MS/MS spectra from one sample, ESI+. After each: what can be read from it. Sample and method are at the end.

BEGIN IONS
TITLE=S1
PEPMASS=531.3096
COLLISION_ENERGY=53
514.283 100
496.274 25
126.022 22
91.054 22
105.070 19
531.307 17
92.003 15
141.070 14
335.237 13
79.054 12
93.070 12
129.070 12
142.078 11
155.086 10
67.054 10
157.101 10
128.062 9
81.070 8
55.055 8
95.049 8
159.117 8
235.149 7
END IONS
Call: Best ion formula, uncertain: C26H47N2O7S+. Another ion of the same compound would help confirm this. (p = 0.69). RT = 337 s.
Peaks:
  55.055: C4H7+
  67.054: C5H7+
  79.054: C6H7+
  81.070: C6H9+
  91.054: C7H7+
  93.070: C7H9+
  95.049: C6H7O+
  105.070: C8H9+
  126.022: C2H8NO3S+
  129.070: C10H9+
  141.070: C11H9+
  142.078: C11H10+•
  155.086: C12H11+
  157.101: C12H13+
  159.117: C12H15+
  235.149: C18H19+
  496.274: C26H42NO6S+ (H2O + NH3 lost)
  514.283: C26H44NO7S+ (NH3 lost)
  531.307: C26H47N2O7S+ precursor

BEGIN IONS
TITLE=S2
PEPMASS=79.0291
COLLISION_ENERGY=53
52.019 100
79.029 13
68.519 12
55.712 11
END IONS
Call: C4H3N2+; most likely C4H2N2 as [M+H]+. No structure assigned. This scan alone may not settle the call. (p = 0.83). RT = 338 s.
Peaks:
  52.019: C3H2N+ (HCN lost)
  79.029: C4H3N2+ precursor
Candidates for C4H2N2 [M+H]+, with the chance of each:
  fumaronitrile, N#CC=CC#N, p=0.10
  other, p=0.90

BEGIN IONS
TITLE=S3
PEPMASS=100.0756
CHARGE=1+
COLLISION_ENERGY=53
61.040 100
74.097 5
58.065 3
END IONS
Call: Best ion formula, uncertain: C5H10NO+. This scan alone may not settle the call. Some main peaks are unassigned, so the spectrum may be mixed. RT = 338 s

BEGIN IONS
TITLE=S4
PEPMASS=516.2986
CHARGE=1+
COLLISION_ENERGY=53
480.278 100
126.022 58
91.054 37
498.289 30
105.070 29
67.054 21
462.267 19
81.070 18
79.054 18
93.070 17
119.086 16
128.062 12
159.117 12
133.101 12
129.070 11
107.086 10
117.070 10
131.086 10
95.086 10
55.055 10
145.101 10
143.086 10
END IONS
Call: [M+H]+ of C26H45NO7S; a weak lead is taurohyocholic acid, CC(CCC(=O)NCCS(=O)(=O)O)C1CCC2C3C(O)C(O)C4CC(O)CCC4(C)C3CCC12C or something close to it. Class: Steroids and steroid derivatives. (p = 0.61). RT = 340 s.
Peaks:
  55.055: C4H7+
  67.054: C5H7+
  79.054: C6H7+
  81.070: C6H9+
  91.054: C7H7+
  93.070: C7H9+
  95.086: C7H11+
  105.070: C8H9+
  107.086: C8H11+
  117.070: C9H9+
  119.086: C9H11+
  126.022: C2H8NO3S+
  128.062: C10H8+•
  129.070: C10H9+
  131.086: C10H11+
  133.101: C10H13+
  143.086: C11H11+
  145.101: C11H13+
  159.117: C12H15+
  462.267: C26H40NO4S+ (3 H2O lost)
  480.278: C26H42NO5S+ (2 H2O lost)
  498.289: C26H44NO6S+ (H2O lost)

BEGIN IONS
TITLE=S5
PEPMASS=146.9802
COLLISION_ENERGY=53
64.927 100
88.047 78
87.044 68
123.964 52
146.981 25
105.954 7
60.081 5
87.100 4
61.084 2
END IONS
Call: Likely inorganic or metal-containing ion. This scan alone may not settle the call. (p = 0.78) The spectrum may be mixed. RT = 340 s

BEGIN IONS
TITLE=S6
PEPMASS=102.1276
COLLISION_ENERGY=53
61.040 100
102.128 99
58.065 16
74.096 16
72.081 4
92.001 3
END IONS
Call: Composition C6H16N+; not identified further. The spectrum may be mixed. RT = 341 s

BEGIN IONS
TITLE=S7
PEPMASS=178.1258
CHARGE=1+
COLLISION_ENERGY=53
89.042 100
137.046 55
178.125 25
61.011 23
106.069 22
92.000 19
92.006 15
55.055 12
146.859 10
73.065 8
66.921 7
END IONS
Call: [M+H]+ of C8H19NOS; best candidate, uncertain: 2-methyl-2-(3-methylsulfanylpropylamino)propan-1-ol, CSCCCNC(C)(C)CO. (p = 0.61). RT = 341 s.
Peaks:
  55.055: C4H7+ (C4H13NOS lost)
  61.011: C2H5S+ (C6H15NO lost)
  73.065: C4H9O+ (C4H11NS lost)
  89.042: C4H9S+ (C4H11NO lost)
  106.069: C4H12NS+ (C4H8O lost)
  178.125: C8H20NOS+ precursor
Candidates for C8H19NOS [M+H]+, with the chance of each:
  2-methyl-2-(3-methylsulfanylpropylamino)propan-1-ol, CSCCCNC(C)(C)CO, p=0.61
  other, p=0.39

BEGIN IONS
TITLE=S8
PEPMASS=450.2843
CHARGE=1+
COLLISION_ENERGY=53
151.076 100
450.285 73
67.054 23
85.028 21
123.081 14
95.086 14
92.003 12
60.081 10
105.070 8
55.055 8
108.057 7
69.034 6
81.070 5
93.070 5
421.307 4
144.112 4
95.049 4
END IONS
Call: Best ion formula, uncertain: C25H40NO6+. (p = 0.66). RT = 341 s.
Peaks:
  55.055: C4H7+
  60.081: C3H10N+
  67.054: C5H7+
  69.034: C4H5O+
  81.070: C6H9+
  85.028: C4H5O2+
  93.070: C7H9+
  95.086: C7H11+
  105.070: C8H9+
  123.081: C8H11O+
  151.076: C9H11O2+
  450.285: C25H40NO6+ precursor

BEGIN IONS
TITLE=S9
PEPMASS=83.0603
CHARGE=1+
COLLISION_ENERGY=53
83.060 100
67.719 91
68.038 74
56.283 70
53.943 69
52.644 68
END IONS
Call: Composition C4H7N2+; not identified further. This scan alone may not settle the call. Some main peaks are unassigned, so the spectrum may be mixed. RT = 344 s

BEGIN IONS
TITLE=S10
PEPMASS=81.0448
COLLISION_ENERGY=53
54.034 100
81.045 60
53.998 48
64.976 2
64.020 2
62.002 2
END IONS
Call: C4H5N2+; most likely C4H4N2 as [M+H]+. No structure assigned. (p = 0.80). RT = 344 s.
Peaks:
  54.034: C3H4N+ (HCN lost)
  81.045: C4H5N2+ precursor
Candidates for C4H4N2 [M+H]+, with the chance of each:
  Pyrazine, c1cnccn1, p=0.37
  Pyrimidine, c1cncnc1, p=0.16
  Pyridazine, c1ccnnc1, p=0.07
  other, p=0.40

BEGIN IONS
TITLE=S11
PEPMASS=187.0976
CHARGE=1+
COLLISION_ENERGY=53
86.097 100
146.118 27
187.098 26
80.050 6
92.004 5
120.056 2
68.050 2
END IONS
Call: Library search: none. Formula: undetermined. Small ions: 80.050 C5H6N+. RT = 344 s

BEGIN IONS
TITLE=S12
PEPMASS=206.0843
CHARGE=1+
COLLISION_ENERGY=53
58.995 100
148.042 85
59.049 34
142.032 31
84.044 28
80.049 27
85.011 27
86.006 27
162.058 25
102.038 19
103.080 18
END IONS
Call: Best ion formula, uncertain: C8H16NO3S+. (p = 0.87). RT = 344 s.
Peaks:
  58.995: C2H3S+ (C6H13NO3 lost)
  59.049: C3H7O+ (C5H9NO2S lost)
  80.049: C5H6N+ (C3H10O3S lost)
  84.044: C4H6NO+ (C4H10O2S lost)
  85.011: C4H5S+ (C4H11NO3 lost)
  86.006: C3H4NS+ (C5H12O3 lost)
  102.038: C4H8NS+ (C4H8O3 lost)
  142.032: C6H8NOS+ (C2H8O2 lost)
  148.042: C5H10NO2S+ (C3H6O lost)
  162.058: C6H12NO2S+ (C2H4O lost)

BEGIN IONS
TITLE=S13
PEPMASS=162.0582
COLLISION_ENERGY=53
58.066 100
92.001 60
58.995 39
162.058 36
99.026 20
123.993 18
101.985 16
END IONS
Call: C6H12NO2S+; most likely C6H11NO2S as [M+H]+. No structure assigned. Class: Carboxylic acids and derivatives. This scan alone may not settle the call. (p = 0.83). RT = 344 s.
Peaks:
  58.066: C3H8N+ (C3H4O2S lost)
  58.995: C2H3S+ (C4H9NO2 lost)
  99.026: C5H7S+ (CH5NO2 lost)
  162.058: C6H12NO2S+ precursor
Candidates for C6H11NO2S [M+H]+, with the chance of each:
  CC1(C)NC(C(=O)O)CS1, p=0.37
  2-ethyl-1,3-thiazolidine-4-carboxylic acid, CCC1NC(C(=O)O)CS1, p=0.15
  6-methylthiomorpholine-3-carboxylic acid, CC1CNC(C(=O)O)CS1, p=0.09
  other, p=0.39

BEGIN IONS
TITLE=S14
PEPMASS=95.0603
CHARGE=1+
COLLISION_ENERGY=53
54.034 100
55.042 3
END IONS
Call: Composition C5H7N2+; not identified further. May be an in-source fragment. (p = 1.00). RT = 347 s.
Peaks:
  54.034: C3H4N+ (C2H3N lost)

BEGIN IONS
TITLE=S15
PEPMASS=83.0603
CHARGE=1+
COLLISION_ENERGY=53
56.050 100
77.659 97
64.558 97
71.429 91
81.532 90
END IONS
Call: Composition C4H7N2+; not identified further. This scan alone may not settle the call. Some main peaks are unassigned, so the spectrum may be mixed. RT = 347 s

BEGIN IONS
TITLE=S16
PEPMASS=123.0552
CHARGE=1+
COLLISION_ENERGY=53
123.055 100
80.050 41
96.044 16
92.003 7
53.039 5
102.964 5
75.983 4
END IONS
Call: [M+H]+ of C6H6N2O, probably Nicotinamide, NC(=O)c1cccnc1. Class: Pyridines and derivatives. (p = 0.88). RT = 347 s.
Peaks:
  53.039: C4H5+ (C2H2N2O lost)
  80.050: C5H6N+ (HNCO lost)
  96.044: C5H6NO+ (HCN lost)
  123.055: C6H7N2O+ precursor
Candidates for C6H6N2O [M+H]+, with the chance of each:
  Nicotinamide, NC(=O)c1cccnc1, p=0.88
  Isonicotinamide, NC(=O)c1ccncc1, p=0.04
  other, p=0.08

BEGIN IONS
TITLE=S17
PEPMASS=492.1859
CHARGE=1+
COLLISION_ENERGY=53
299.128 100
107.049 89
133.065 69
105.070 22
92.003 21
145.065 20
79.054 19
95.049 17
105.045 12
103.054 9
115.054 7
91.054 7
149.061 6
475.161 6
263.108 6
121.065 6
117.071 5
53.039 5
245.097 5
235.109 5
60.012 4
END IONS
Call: [M+NH4]+ of C24H26O10; a weak lead is Enterolactone 3'-glucuronide, O=C1OCC(Cc2cccc(O)c2)C1Cc1cccc(OC2OC(C(=O)O)C(O)C(O)C2O)c1 or something close to it. Class: Lignan glycosides. (p = 0.65). RT = 348 s.
Peaks:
  53.039: C4H5+
  79.054: C6H7+
  91.054: C7H7+
  95.049: C6H7O+
  103.054: C8H7+
  105.070: C8H9+
  107.049: C7H7O+
  115.054: C9H7+
  117.071: C9H9+
  121.065: C8H9O+
  133.065: C9H9O+
  145.065: C10H9O+
  149.061: C9H9O2+
  245.097: C18H13O+
  299.128: C18H19O4+ (C6H11NO6 lost)
  475.161: C24H27O10+ (NH3 lost)
Candidates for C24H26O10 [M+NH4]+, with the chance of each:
  Enterolactone 3''-glucuronide, O=C1OCC(Cc2cccc(OC3OC(C(=O)O)C(O)C(O)C3O)c2)C1Cc1cccc(O)c1, p=0.15
  Enterolactone 3'-glucuronide, O=C1OCC(Cc2cccc(O)c2)C1Cc1cccc(OC2OC(C(=O)O)C(O)C(O)C2O)c1, p=0.14
  other, p=0.71

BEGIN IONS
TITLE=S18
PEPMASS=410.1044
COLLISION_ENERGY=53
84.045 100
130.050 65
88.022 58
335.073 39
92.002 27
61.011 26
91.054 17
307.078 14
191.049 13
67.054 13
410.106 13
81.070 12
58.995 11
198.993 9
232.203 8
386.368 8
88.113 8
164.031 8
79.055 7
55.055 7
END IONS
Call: C14H24N3O7S2+; most likely C14H23N3O7S2 as [M+H]+. No structure assigned. (p = 0.87). RT = 348 s.
Peaks:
  55.055: C4H7+
  58.995: C2H3S+
  61.011: C2H5S+
  67.054: C5H7+
  79.055: C6H7+
  81.070: C6H9+
  84.045: C4H6NO+
  88.022: C3H6NS+
  88.113: C5H14N+
  91.054: C7H7+
  92.002: C4N2O+•
  130.050: C5H8NO3+
  307.078: C11H19N2O4S2+ (C3H5NO3 lost)
  335.073: C12H19N2O5S2+ (C2H5NO2 lost)
  410.106: C14H24N3O7S2+ precursor
Candidates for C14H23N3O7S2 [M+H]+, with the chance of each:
  CSCSCC(NC(=O)CCC(NC(C)=O)C(=O)O)C(=O)NCC(=O)O (in silico), p=0.20
  CSCSCC(NC(=O)C(CCC(=O)O)NC(C)=O)C(=O)NCC(=O)O, p=0.05
  other, p=0.75

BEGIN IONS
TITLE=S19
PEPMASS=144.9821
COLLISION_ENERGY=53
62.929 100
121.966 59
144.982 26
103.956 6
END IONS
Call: Likely inorganic or metal-containing ion. (p = 0.80). RT = 350 s

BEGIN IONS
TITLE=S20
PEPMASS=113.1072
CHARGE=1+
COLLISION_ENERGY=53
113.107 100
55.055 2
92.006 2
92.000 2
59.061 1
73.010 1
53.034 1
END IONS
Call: C6H13N2+; most likely C6H12N2 as [M+H]+. No structure assigned. RT = 350 s

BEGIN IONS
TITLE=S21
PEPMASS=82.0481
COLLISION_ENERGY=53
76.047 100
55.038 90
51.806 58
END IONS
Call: Composition C4H5N2+; not identified further. What was isolated is the M+1 isotope of that ion. RT = 351 s

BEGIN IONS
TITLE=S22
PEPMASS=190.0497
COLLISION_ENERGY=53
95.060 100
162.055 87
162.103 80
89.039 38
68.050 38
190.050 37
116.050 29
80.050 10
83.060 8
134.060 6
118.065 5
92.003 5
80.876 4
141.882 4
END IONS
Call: C10H8NO3+; most likely C10H7NO3 as [M+H]+. No structure assigned. The spectrum may be mixed. RT = 351 s

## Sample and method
Instrument: Thermo Q Exactive Orbitrap
Sample metadata: run type: pooled QC; chromatography: HILIC; Merck SeQuant ZIC-HILIC (150 x 2.1 mm, 5 µm); material: Duodenum
Dataset: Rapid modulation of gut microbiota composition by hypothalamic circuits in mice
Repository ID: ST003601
